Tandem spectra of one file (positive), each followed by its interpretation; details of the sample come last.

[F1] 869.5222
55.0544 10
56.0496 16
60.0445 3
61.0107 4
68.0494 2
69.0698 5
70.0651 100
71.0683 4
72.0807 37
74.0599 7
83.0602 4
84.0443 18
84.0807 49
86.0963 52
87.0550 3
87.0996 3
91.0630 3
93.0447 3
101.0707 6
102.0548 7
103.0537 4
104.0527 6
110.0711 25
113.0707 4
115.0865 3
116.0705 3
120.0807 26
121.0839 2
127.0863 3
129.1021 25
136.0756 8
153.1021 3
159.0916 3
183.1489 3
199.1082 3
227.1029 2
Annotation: Low-mass fragments fit 136.0756 C8H10NO+, 129.1021 C6H13N2O+, 120.0807 C8H10N+, 110.0711 C5H8N3+, 102.0548 C4H8NO2+, 101.0707 C4H9N2O+, 86.0963 C5H12N+, 84.0807 C5H10N+, 84.0443 C4H6NO+, 74.0599 C3H8NO+, 72.0807 C4H10N+, 70.0651 C4H8N+, 56.0496 C3H6N+, 55.0544 C4H7+. Possible markers: 120.0807 (phenylalanine immonium), 110.0711 (histidine immonium), 86.0963 (leucine or isoleucine immonium). No confident formula. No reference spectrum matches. Retention time: 5.2 min.

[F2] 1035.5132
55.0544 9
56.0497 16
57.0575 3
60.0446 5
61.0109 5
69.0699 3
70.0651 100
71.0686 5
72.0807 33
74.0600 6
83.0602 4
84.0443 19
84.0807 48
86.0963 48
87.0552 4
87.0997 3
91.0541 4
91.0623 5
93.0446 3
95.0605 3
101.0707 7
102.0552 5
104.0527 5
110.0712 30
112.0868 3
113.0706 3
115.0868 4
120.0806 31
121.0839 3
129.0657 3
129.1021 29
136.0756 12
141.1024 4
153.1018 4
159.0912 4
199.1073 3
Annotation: Low-mass fragments fit 136.0756 C8H10NO+, 129.1021 C6H13N2O+, 120.0806 C8H10N+, 110.0712 C5H8N3+, 102.0552 C4H8NO2+, 101.0707 C4H9N2O+, 86.0963 C5H12N+, 84.0807 C5H10N+, 84.0443 C4H6NO+, 74.0600 C3H8NO+, 72.0807 C4H10N+, 70.0651 C4H8N+, 56.0497 C3H6N+, 55.0544 C4H7+. Possible markers: 120.0806 (phenylalanine immonium), 110.0712 (histidine immonium), 86.0963 (leucine or isoleucine immonium). No confident formula. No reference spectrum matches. Retention time: 5.2 min.

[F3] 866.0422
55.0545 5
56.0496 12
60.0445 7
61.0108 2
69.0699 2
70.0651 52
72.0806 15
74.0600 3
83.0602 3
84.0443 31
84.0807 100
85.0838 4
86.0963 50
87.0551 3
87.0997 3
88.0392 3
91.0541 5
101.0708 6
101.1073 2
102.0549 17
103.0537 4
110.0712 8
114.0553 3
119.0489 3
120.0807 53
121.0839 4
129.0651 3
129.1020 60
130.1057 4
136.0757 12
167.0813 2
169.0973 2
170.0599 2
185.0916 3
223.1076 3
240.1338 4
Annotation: Low-mass fragments fit 136.0757 C8H10NO+, 129.1020 C6H13N2O+, 120.0807 C8H10N+, 110.0712 C5H8N3+, 102.0549 C4H8NO2+, 101.0708 C4H9N2O+, 86.0963 C5H12N+, 84.0807 C5H10N+, 84.0443 C4H6NO+, 72.0806 C4H10N+, 70.0651 C4H8N+, 60.0445 C2H6NO+, 56.0496 C3H6N+, 55.0545 C4H7+. Possible markers: 120.0807 (phenylalanine immonium), 86.0963 (leucine or isoleucine immonium), 84.0807 (lysine or pipecolate immonium). No confident formula. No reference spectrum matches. Retention time: 5.1 min.

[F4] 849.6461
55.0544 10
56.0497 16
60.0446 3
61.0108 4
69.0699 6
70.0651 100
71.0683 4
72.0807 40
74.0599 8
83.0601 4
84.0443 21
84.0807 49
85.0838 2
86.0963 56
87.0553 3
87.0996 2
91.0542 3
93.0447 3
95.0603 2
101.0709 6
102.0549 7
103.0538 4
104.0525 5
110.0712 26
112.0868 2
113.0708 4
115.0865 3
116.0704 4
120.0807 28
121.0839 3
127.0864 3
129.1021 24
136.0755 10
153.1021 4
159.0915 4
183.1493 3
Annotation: Low-mass fragments fit 136.0755 C8H10NO+, 129.1021 C6H13N2O+, 120.0807 C8H10N+, 110.0712 C5H8N3+, 102.0549 C4H8NO2+, 101.0709 C4H9N2O+, 86.0963 C5H12N+, 84.0807 C5H10N+, 84.0443 C4H6NO+, 74.0599 C3H8NO+, 72.0807 C4H10N+, 70.0651 C4H8N+, 69.0699 C5H9+, 56.0497 C3H6N+, 55.0544 C4H7+. Possible markers: 120.0807 (phenylalanine immonium), 110.0712 (histidine immonium), 86.0963 (leucine or isoleucine immonium). No confident formula. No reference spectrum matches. Retention time: 5.2 min.

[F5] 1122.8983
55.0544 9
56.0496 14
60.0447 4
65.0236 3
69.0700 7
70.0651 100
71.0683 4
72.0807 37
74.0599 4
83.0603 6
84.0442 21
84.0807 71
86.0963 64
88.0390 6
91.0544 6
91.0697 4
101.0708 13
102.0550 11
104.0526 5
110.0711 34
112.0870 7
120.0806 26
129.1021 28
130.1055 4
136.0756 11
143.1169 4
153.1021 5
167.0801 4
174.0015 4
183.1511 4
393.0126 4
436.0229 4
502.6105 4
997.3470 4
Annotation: Low-mass fragments fit 136.0756 C8H10NO+, 129.1021 C6H13N2O+, 120.0806 C8H10N+, 112.0870 C5H10N3+, 110.0711 C5H8N3+, 102.0550 C4H8NO2+, 101.0708 C4H9N2O+, 91.0544 C7H7+, 88.0390 C3H6NO2+, 86.0963 C5H12N+, 84.0807 C5H10N+, 84.0442 C4H6NO+, 83.0603 C4H7N2+, 72.0807 C4H10N+, 70.0651 C4H8N+, 69.0700 C5H9+, 56.0496 C3H6N+, 55.0544 C4H7+. Possible markers: 120.0806 (phenylalanine immonium), 110.0711 (histidine immonium), 86.0963 (leucine or isoleucine immonium). No confident formula. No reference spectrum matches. Retention time: 5.2 min.

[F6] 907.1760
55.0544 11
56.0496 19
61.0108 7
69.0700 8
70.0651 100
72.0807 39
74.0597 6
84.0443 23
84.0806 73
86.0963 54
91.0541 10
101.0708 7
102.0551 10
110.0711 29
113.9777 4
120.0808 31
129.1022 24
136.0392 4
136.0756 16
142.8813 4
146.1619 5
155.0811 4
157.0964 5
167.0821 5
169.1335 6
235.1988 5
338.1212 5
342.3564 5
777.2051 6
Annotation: Low-mass fragments fit 169.1335 C9H17N2O+, 136.0756 C8H10NO+, 129.1022 C6H13N2O+, 120.0808 C8H10N+, 110.0711 C5H8N3+, 102.0551 C4H8NO2+, 101.0708 C4H9N2O+, 91.0541 C7H7+, 86.0963 C5H12N+, 84.0806 C5H10N+, 84.0443 C4H6NO+, 74.0597 C3H8NO+, 72.0807 C4H10N+, 70.0651 C4H8N+, 69.0700 C5H9+, 56.0496 C3H6N+, 55.0544 C4H7+. Possible markers: 136.0756 (tyrosine immonium), 120.0808 (phenylalanine immonium), 110.0711 (histidine immonium). No confident formula. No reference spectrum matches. Retention time: 5.2 min.

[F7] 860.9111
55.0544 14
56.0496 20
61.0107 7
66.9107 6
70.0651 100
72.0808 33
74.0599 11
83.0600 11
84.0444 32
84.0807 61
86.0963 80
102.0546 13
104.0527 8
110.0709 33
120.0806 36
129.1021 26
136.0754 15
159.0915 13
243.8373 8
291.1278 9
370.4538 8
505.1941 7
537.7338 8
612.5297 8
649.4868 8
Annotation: Low-mass fragments fit 159.0915 C10H11N2+, 136.0754 C8H10NO+, 129.1021 C6H13N2O+, 120.0806 C8H10N+, 110.0709 C5H8N3+, 102.0546 C4H8NO2+, 86.0963 C5H12N+, 84.0807 C5H10N+, 84.0444 C4H6NO+, 83.0600 C4H7N2+, 74.0599 C3H8NO+, 72.0808 C4H10N+, 70.0651 C4H8N+, 56.0496 C3H6N+, 55.0544 C4H7+. Possible markers: 136.0754 (tyrosine immonium), 120.0806 (phenylalanine immonium), 110.0709 (histidine immonium). No confident formula. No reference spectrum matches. Retention time: 5.0 min.

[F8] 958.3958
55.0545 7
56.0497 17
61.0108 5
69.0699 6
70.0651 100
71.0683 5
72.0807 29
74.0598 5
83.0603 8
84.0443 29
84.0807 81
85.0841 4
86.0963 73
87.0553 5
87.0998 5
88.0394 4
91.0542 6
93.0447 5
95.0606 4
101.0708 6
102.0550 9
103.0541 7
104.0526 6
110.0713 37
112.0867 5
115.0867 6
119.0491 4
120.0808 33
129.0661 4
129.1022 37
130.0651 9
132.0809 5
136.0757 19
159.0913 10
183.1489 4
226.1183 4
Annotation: Low-mass fragments fit 159.0913 C10H11N2+, 136.0757 C8H10NO+, 130.0651 C9H8N+, 129.1022 C6H13N2O+, 120.0808 C8H10N+, 115.0867 C5H11N2O+, 110.0713 C5H8N3+, 103.0541 C8H7+, 102.0550 C4H8NO2+, 101.0708 C4H9N2O+, 91.0542 C7H7+, 86.0963 C5H12N+, 84.0807 C5H10N+, 84.0443 C4H6NO+, 83.0603 C4H7N2+, 72.0807 C4H10N+, 70.0651 C4H8N+, 69.0699 C5H9+, 56.0497 C3H6N+, 55.0545 C4H7+. Possible markers: 136.0757 (tyrosine immonium), 120.0808 (phenylalanine immonium), 110.0713 (histidine immonium). No confident formula. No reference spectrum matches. Retention time: 5.0 min.

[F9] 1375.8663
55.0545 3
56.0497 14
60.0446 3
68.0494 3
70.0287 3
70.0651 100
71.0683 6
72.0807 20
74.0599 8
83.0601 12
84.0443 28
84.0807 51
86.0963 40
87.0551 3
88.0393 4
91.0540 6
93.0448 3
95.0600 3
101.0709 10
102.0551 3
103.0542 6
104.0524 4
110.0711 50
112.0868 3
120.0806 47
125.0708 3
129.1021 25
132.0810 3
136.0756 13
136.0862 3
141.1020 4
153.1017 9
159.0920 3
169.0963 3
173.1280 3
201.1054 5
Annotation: Low-mass fragments fit 136.0756 C8H10NO+, 129.1021 C6H13N2O+, 120.0806 C8H10N+, 110.0711 C5H8N3+, 103.0542 C8H7+, 101.0709 C4H9N2O+, 91.0540 C7H7+, 86.0963 C5H12N+, 84.0807 C5H10N+, 84.0443 C4H6NO+, 83.0601 C4H7N2+, 74.0599 C3H8NO+, 72.0807 C4H10N+, 70.0651 C4H8N+, 56.0497 C3H6N+. Possible markers: 120.0806 (phenylalanine immonium), 110.0711 (histidine immonium), 86.0963 (leucine or isoleucine immonium). No confident formula. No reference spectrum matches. Retention time: 5.0 min.

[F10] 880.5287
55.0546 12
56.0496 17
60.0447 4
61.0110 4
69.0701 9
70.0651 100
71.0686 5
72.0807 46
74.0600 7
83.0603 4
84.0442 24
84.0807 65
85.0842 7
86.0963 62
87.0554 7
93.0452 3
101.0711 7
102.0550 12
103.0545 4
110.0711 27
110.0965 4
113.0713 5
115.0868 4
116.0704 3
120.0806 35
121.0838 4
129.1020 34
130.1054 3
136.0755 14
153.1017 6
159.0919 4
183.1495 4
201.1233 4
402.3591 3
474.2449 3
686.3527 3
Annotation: Low-mass fragments fit 136.0755 C8H10NO+, 129.1020 C6H13N2O+, 120.0806 C8H10N+, 110.0711 C5H8N3+, 102.0550 C4H8NO2+, 101.0711 C4H9N2O+, 87.0554 C3H7N2O+, 86.0963 C5H12N+, 84.0807 C5H10N+, 84.0442 C4H6NO+, 74.0600 C3H8NO+, 72.0807 C4H10N+, 70.0651 C4H8N+, 69.0701 C5H9+, 56.0496 C3H6N+, 55.0546 C4H7+. Possible markers: 120.0806 (phenylalanine immonium), 110.0711 (histidine immonium), 86.0963 (leucine or isoleucine immonium). No confident formula. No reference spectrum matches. Retention time: 5.1 min.

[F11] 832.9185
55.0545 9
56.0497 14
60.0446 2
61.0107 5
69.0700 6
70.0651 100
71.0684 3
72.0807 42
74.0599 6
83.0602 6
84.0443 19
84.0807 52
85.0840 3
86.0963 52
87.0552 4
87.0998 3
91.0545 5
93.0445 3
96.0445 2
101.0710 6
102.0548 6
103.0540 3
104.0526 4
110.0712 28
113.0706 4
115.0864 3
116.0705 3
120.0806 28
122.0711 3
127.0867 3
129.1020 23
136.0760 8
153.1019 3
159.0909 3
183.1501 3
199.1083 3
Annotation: Low-mass fragments fit 136.0760 C8H10NO+, 129.1020 C6H13N2O+, 120.0806 C8H10N+, 110.0712 C5H8N3+, 102.0548 C4H8NO2+, 101.0710 C4H9N2O+, 86.0963 C5H12N+, 84.0807 C5H10N+, 84.0443 C4H6NO+, 83.0602 C4H7N2+, 74.0599 C3H8NO+, 72.0807 C4H10N+, 70.0651 C4H8N+, 69.0700 C5H9+, 56.0497 C3H6N+, 55.0545 C4H7+. Possible markers: 120.0806 (phenylalanine immonium), 110.0712 (histidine immonium), 86.0963 (leucine or isoleucine immonium). No confident formula. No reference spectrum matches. Retention time: 5.2 min.

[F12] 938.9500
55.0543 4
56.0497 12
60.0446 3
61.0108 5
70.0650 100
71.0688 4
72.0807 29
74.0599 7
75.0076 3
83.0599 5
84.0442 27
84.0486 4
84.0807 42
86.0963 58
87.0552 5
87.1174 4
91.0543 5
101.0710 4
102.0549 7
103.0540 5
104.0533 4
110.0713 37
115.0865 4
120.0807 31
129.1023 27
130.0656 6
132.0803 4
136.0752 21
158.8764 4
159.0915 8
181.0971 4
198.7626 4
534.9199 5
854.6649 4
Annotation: Low-mass fragments fit 159.0915 C10H11N2+, 130.0656 C9H8N+, 129.1023 C6H13N2O+, 120.0807 C8H10N+, 110.0713 C5H8N3+, 102.0549 C4H8NO2+, 91.0543 C7H7+, 87.0552 C3H7N2O+, 86.0963 C5H12N+, 84.0807 C5H10N+, 84.0442 C4H6NO+, 83.0599 C4H7N2+, 74.0599 C3H8NO+, 72.0807 C4H10N+, 70.0650 C4H8N+, 56.0497 C3H6N+. Possible markers: 120.0807 (phenylalanine immonium), 110.0713 (histidine immonium), 86.0963 (leucine or isoleucine immonium). No confident formula. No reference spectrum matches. Retention time: 5.0 min.

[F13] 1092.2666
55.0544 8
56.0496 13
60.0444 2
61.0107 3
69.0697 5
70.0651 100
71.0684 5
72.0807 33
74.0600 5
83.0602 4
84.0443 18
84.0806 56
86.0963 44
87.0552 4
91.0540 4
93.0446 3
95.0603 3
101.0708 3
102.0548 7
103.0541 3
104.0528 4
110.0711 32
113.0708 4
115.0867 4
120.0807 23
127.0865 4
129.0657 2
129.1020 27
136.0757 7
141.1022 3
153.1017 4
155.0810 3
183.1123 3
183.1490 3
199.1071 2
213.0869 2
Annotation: Low-mass fragments fit 136.0757 C8H10NO+, 129.1020 C6H13N2O+, 120.0807 C8H10N+, 110.0711 C5H8N3+, 102.0548 C4H8NO2+, 86.0963 C5H12N+, 84.0806 C5H10N+, 84.0443 C4H6NO+, 72.0807 C4H10N+, 70.0651 C4H8N+, 56.0496 C3H6N+, 55.0544 C4H7+. Possible markers: 120.0807 (phenylalanine immonium), 110.0711 (histidine immonium), 86.0963 (leucine or isoleucine immonium). No confident formula. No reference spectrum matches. Retention time: 5.1 min.

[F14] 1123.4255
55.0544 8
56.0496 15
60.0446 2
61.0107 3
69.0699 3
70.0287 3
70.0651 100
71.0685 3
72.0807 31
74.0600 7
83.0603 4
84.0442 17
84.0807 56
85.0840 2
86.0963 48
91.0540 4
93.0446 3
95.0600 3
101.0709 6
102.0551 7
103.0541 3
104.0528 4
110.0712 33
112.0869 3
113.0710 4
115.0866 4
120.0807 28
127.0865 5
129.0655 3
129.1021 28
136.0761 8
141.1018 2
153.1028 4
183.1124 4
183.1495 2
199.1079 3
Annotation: Low-mass fragments fit 136.0761 C8H10NO+, 129.1021 C6H13N2O+, 127.0865 C6H11N2O+, 120.0807 C8H10N+, 110.0712 C5H8N3+, 102.0551 C4H8NO2+, 101.0709 C4H9N2O+, 86.0963 C5H12N+, 84.0807 C5H10N+, 84.0442 C4H6NO+, 74.0600 C3H8NO+, 72.0807 C4H10N+, 70.0651 C4H8N+, 56.0496 C3H6N+, 55.0544 C4H7+. Possible markers: 120.0807 (phenylalanine immonium), 110.0712 (histidine immonium), 86.0963 (leucine or isoleucine immonium). No confident formula. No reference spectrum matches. Retention time: 5.2 min.

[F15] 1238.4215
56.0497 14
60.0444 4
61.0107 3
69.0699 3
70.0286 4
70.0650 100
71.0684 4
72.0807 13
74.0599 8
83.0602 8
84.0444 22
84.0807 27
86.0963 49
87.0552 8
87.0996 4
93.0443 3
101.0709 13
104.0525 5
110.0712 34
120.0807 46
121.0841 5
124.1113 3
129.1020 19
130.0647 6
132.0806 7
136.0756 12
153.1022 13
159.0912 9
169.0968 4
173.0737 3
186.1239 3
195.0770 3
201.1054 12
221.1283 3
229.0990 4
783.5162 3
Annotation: Low-mass fragments fit 159.0912 C10H11N2+, 153.1022 C8H13N2O+, 136.0756 C8H10NO+, 132.0806 C9H10N+, 130.0647 C9H8N+, 129.1020 C6H13N2O+, 120.0807 C8H10N+, 110.0712 C5H8N3+, 101.0709 C4H9N2O+, 87.0552 C3H7N2O+, 86.0963 C5H12N+, 84.0807 C5H10N+, 84.0444 C4H6NO+, 83.0602 C4H7N2+, 74.0599 C3H8NO+, 72.0807 C4H10N+, 70.0650 C4H8N+, 56.0497 C3H6N+. Possible markers: 120.0807 (phenylalanine immonium), 110.0712 (histidine immonium), 86.0963 (leucine or isoleucine immonium). No confident formula. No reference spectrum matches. Retention time: 5.1 min.

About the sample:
Source: Mus musculus
Acquired on: Q Exactive
Study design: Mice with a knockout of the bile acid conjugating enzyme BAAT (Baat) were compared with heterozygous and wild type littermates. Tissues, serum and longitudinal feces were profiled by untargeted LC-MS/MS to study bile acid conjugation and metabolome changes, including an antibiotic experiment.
Run details: material: kidney; extract: 70% methanol; genotype: Baat knockout
Dataset: BAAT knockout mouse metabolome
